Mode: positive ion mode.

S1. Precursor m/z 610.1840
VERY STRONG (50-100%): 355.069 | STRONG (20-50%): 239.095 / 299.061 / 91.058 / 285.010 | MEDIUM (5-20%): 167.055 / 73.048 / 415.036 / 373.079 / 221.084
Likely siloxane background ion. Confidence 0.95. It comes off at 69 s.

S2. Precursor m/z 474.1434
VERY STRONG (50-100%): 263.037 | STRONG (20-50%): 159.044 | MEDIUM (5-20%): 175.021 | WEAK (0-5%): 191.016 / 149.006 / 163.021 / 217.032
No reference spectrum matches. Tentative formulas, best first: C20H28NO10S+, score 0.48. It comes off at 330 s.

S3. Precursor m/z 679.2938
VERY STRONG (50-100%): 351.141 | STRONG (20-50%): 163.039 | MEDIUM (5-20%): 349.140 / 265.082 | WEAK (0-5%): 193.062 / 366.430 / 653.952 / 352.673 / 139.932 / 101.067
Best ion formula, uncertain: C32H48NaO14+. Confidence 0.74. It comes off at 258 s.
Peak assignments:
- 351.141: C16H24NaO7+
- 349.140: C20H22NaO4+
- 193.062: C12H10NaO+
- 163.039: C9H7O3+

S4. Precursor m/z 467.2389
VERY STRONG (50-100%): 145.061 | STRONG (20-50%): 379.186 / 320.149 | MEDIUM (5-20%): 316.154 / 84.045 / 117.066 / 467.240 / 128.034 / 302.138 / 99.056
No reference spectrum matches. Tentative formulas, best first: C23H35N2O8+, score 0.41. By mass alone: 145.061 C5H9N2O3+, 128.034 C5H6NO3+, 117.066 C4H9N2O2+, 99.056 C4H7N2O+, 84.045 C4H6NO+. It comes off at 290 s.

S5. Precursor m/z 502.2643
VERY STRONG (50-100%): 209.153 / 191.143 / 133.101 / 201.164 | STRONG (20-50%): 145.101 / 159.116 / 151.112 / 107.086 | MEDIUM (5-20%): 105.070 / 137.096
Likely formula C24H36O10 ([M+NH4]+, ion C24H40NO10+). Confidence 0.82. It comes off at 302 s.
Peak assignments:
- 209.153: C13H21O2+
- 201.164: C15H21+
- 191.143: C13H19O+
- 159.116: C12H15+
- 151.112: C10H15O+
- 145.101: C11H13+
- 137.096: C9H13O+
- 133.101: C10H13+
- 107.086: C8H11+
- 105.070: C8H9+

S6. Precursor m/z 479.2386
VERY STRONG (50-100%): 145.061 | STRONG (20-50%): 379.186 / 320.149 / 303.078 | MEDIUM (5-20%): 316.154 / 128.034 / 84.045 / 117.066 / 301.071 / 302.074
Best ion formula, uncertain: C24H35N2O8+. Confidence 0.54. It comes off at 305 s.
Peak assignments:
- 379.186: C19H27N2O6+ (loss of C5H8O2)
- 320.149: C17H22NO5+ (loss of C7H13NO3)
- 316.154: C18H22NO4+ (loss of C6H13NO4)
- 145.061: C5H9N2O3+
- 128.034: C5H6NO3+
- 117.066: C4H9N2O2+
- 84.045: C4H6NO+

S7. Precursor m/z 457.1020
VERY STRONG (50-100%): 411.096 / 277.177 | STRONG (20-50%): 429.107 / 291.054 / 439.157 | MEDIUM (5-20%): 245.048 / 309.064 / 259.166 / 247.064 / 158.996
Best ion formula, uncertain: C20H18ClN6O5+. Confidence 0.54. It comes off at 238 s.
Peak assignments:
- 429.107: C19H18ClN6O4+ (loss of CO)
- 411.096: C19H16ClN6O3+ (loss of CH2O2)
- 291.054: C14H12ClN2O3+ (loss of C6H6N4O2)
- 247.064: C13H12ClN2O+
- 245.048: C13H10ClN2O+
- 158.996: C5H4ClN2O2+

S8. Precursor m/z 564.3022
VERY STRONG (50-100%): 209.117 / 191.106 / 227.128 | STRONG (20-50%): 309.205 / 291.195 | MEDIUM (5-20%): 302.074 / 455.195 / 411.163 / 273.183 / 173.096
Best ion formula, uncertain: C26H46NO12+. Confidence 0.88. It comes off at 332 s.
Peak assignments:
- 309.205: C18H29O4+
- 291.195: C18H27O3+
- 227.128: C12H19O4+
- 209.117: C12H17O3+
- 191.106: C12H15O2+
- 173.096: C12H13O+

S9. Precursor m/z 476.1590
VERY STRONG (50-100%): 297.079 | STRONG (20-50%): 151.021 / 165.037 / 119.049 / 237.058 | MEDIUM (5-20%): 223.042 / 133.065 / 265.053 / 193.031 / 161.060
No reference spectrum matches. Tentative formulas, best first: C20H30NO10S+, score 0.23. It comes off at 327 s.

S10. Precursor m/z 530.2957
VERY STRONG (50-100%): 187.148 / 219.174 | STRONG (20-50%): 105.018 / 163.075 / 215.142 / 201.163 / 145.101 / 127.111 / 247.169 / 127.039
Best ion formula, uncertain: C26H44NO10+. Confidence 0.80. It comes off at 386 s.
Peak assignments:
- 247.169: C16H23O2+
- 219.174: C15H23O+
- 215.142: C15H19O+
- 201.163: C15H21+
- 187.148: C14H19+
- 163.075: C10H11O2+
- 145.101: C11H13+
- 127.111: C8H15O+
- 127.039: C6H7O3+
- 105.018: C3H5O4+

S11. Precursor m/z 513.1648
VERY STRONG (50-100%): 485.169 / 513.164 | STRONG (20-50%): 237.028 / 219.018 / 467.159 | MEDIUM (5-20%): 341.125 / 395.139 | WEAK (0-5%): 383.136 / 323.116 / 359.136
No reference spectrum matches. Tentative formulas, best first: C29H25N2O7+, score 0.33; C21H29N4O9S+, score 0.10. Neutral losses: CO to 485.169, CH2O2 to 467.159. It comes off at 212 s.

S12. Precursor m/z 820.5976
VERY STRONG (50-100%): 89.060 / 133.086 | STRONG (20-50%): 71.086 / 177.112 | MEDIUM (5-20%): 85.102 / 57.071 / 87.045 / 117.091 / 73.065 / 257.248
Likely formula C40H82O15 ([M+NH4]+, ion C40H86NO15+). Confidence 0.87. It comes off at 458 s.
Ranked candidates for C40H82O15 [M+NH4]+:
- CCCCCCCCCCCCOCCOCCOCCOCCOCCOCCOCCOCCOCCOCCOCCOCCOCCOCCO, p=30%
- none of these, p=70%
Peak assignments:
- 257.248: C16H33O2+
- 177.112: C8H17O4+
- 133.086: C6H13O3+
- 117.091: C6H13O2+
- 89.060: C4H9O2+
- 87.045: C4H7O2+
- 85.102: C6H13+
- 73.065: C4H9O+
- 71.086: C5H11+
- 57.071: C4H9+

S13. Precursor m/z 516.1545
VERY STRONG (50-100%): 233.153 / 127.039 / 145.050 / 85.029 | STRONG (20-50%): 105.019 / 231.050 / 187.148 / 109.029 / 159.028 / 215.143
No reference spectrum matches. Tentative formulas, best first: C22H30NO11S+, score 0.08. By mass alone: 109.029 C6H5O2+, 105.019 C3H5O4+, 85.029 C4H5O2+. It comes off at 332 s.

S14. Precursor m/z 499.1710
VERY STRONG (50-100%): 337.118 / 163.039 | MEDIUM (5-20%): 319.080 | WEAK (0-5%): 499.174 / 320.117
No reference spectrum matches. Tentative formulas, best first: C25H27N2O9+, score 0.37. Neutral losses: C6H10O5 to 337.118. It comes off at 286 s.

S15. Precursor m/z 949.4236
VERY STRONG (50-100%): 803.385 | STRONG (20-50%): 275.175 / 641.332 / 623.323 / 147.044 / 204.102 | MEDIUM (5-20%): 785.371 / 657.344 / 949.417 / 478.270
Likely formula C52H60N4O13 ([M+H]+, ion C52H61N4O13+). Likely class: Organooxygen compounds. Confidence 0.75. It comes off at 322 s.
Peak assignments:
- 949.417: C52H61N4O13+ (precursor)
- 803.385: C43H55N4O11+ (loss of C9H6O2)
- 478.270: C28H36N3O4+
- 275.175: C16H23N2O2+
- 204.102: C12H14NO2+
- 147.044: C9H7O2+

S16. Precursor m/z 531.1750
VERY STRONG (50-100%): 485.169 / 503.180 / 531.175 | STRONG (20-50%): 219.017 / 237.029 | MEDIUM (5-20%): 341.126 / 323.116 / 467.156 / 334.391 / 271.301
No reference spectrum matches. Tentative formulas, best first: C29H27N2O8+, score 0.39. Neutral losses: CO to 503.180, CH2O2 to 485.169. It comes off at 184 s.

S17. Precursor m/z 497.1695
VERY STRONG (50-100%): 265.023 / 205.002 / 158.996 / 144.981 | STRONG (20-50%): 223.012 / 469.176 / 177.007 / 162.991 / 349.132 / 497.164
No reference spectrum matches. No confident formula. Neutral losses: CO to 469.176. It comes off at 324 s.

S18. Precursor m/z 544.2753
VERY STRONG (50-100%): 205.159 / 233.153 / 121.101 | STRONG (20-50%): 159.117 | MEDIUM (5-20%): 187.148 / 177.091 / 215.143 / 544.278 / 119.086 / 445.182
Likely formula C26H38O11 ([M+NH4]+, ion C26H42NO11+). Confidence 0.86. It comes off at 338 s.
Peak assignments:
- 544.278: C26H42NO11+ (precursor)
- 233.153: C15H21O2+
- 215.143: C15H19O+
- 205.159: C14H21O+
- 187.148: C14H19+
- 177.091: C11H13O2+
- 159.117: C12H15+
- 121.101: C9H13+
- 119.086: C9H11+

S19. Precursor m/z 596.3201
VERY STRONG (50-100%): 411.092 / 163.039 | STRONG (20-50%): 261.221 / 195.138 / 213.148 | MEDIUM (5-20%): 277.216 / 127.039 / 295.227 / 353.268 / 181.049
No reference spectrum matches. Tentative formulas, best first: C27H51NO11P+, score 0.21. It comes off at 345 s.

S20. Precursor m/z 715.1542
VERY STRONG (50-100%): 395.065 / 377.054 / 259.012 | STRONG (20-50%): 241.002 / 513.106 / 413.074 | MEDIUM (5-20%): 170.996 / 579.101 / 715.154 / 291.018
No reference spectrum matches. Tentative formulas, best first: C30H35O18S+, score 0.13. It comes off at 295 s.

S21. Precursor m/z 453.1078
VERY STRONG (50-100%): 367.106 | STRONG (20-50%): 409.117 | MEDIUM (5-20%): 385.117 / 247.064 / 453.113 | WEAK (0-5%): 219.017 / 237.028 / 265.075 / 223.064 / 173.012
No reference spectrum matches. Tentative formulas, best first: C18H21N4O8S+, score 0.27. Neutral losses: CO2 to 409.117, C3H2O3 to 367.106. It comes off at 280 s.

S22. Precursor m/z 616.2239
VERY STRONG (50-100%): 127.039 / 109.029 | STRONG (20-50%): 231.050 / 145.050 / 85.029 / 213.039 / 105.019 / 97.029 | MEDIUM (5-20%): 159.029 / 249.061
Likely formula C27H34O15 ([M+NH4]+, ion C27H38NO15+). Confidence 0.81. It comes off at 365 s.
Peak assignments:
- 249.061: C9H13O8+
- 231.050: C9H11O7+
- 213.039: C9H9O6+
- 159.029: C6H7O5+
- 145.050: C6H9O4+
- 127.039: C6H7O3+
- 109.029: C6H5O2+
- 105.019: C3H5O4+
- 97.029: C5H5O2+
- 85.029: C4H5O2+

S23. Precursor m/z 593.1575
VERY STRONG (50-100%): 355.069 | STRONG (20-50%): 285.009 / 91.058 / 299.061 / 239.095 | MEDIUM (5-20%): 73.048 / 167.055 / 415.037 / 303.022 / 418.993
Likely siloxane background ion. Confidence 0.95. It comes off at 14 s.

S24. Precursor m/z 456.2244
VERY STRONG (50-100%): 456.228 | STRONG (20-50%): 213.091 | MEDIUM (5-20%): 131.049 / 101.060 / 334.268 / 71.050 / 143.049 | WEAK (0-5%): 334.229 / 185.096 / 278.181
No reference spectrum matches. No confident formula. By mass alone: 101.060 C5H9O2+, 71.050 C4H7O+. It comes off at 273 s.

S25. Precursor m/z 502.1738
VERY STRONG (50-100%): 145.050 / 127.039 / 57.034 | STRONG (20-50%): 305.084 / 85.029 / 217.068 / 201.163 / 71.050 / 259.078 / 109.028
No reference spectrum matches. Tentative formulas, best first: C22H32NO10S+, score 0.68. Assuming C22H32NO10S+: peaks explained: 305.084 C16H17O4S+, 259.078 C15H15O2S+, 217.068 C13H13OS+, 201.163 C15H21+, 145.050 C6H9O4+, 127.039 C6H7O3+, 109.028 C6H5O2+, 85.029 C4H5O2+, 71.050 C4H7O+, 57.034 C3H5O+. It comes off at 312 s.

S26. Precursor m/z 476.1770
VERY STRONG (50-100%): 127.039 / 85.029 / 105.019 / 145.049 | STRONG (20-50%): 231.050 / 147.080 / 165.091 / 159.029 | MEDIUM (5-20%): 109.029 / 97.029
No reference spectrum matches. Tentative formulas, best first: C20H30NO12+, score 0.89. Top candidate: [M+NH4]+ of C20H26O12. Assuming C20H30NO12+: main product ions: 231.050 C9H11O7+, 165.091 C10H13O2+, 159.029 C6H7O5+, 147.080 C10H11O+, 145.049 C6H9O4+, 127.039 C6H7O3+, 109.029 C6H5O2+, 105.019 C3H5O4+, 97.029 C5H5O2+, 85.029 C4H5O2+. It comes off at 264 s.

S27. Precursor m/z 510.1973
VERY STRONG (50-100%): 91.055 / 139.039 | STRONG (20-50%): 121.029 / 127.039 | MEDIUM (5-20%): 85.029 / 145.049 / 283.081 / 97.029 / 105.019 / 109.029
Likely formula C24H28O11 ([M+NH4]+, ion C24H32NO11+). Confidence 0.90. It comes off at 365 s.
Peak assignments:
- 283.081: C13H15O7+
- 145.049: C6H9O4+
- 139.039: C7H7O3+
- 127.039: C6H7O3+
- 121.029: C7H5O2+
- 109.029: C6H5O2+
- 105.019: C3H5O4+
- 97.029: C5H5O2+
- 91.055: C7H7+
- 85.029: C4H5O2+

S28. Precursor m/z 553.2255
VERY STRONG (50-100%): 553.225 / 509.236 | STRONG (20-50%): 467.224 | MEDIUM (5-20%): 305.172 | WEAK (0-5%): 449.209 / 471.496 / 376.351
Best ion formula, uncertain: C25H38NaO12+. Confidence 0.59. It comes off at 360 s.
Peak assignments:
- 553.225: C25H38NaO12+ (precursor)
- 509.236: C24H38NaO10+ (loss of CO2)
- 467.224: C22H36NaO9+ (loss of C3H2O3)
- 305.172: C16H26NaO4+

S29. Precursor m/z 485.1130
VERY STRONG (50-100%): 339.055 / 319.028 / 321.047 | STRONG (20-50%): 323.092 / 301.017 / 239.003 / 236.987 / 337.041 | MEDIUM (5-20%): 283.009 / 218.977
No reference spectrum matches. No confident formula. Neutral losses: C6H10O4 to 339.055. It comes off at 115 s.

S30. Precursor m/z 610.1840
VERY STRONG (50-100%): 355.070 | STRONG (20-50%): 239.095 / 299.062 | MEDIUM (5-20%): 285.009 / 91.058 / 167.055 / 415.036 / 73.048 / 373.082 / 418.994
Likely siloxane background ion. Confidence 0.95. It comes off at 0 s.

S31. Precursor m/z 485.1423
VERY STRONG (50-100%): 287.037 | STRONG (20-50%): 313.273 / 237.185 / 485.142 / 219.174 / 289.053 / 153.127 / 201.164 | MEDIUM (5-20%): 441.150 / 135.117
Best ion formula, uncertain: C23H26NaO10+. Confidence 0.54. It comes off at 367 s.
Peak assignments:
- 485.142: C23H26NaO10+ (precursor)
- 441.150: C22H26NaO8+ (loss of CO2)
- 289.053: C9H14NaO9+ (loss of C14H12O)
- 287.037: C9H12NaO9+ (loss of C14H14O)
- 219.174: C15H23O+
- 201.164: C15H21+
- 153.127: C10H17O+
- 135.117: C10H15+

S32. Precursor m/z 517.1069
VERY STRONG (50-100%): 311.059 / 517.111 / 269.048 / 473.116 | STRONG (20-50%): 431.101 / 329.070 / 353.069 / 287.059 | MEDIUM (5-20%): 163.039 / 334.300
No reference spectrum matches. Tentative formulas, best first: C27H21N2O7S+, score 0.14. Neutral losses: CO2 to 473.116. It comes off at 358 s.

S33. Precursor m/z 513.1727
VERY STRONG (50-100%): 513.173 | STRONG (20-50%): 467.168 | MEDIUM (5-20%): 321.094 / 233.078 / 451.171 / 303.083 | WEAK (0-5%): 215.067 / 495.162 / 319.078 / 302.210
Likely formula C25H30O10 ([M+Na]+, ion C25H30NaO10+). Confidence 0.79. It comes off at 362 s.
Peak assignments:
- 513.173: C25H30NaO10+ (precursor)
- 495.162: C25H28NaO9+ (loss of H2O)
- 467.168: C24H28NaO8+ (loss of CH2O2)
- 451.171: C24H28NaO7+ (loss of CH2O3)
- 321.094: C14H18NaO7+ (loss of C11H12O3)
- 319.078: C14H16NaO7+ (loss of C11H14O3)
- 303.083: C14H16NaO6+
- 233.078: C11H14NaO4+

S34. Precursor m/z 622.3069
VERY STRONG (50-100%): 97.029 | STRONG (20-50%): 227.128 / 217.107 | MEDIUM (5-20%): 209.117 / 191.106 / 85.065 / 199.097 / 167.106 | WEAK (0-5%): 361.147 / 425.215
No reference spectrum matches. No confident formula. By mass alone: 97.029 C5H5O2+, 85.065 C5H9O+. It comes off at 316 s.

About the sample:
Source: Tanacetum parthenium
MS platform: Orbitrap Fusion
Material: flower
Setting: botanical garden, adult live plants
Title: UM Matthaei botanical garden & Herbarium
Keywords: Plant peptides
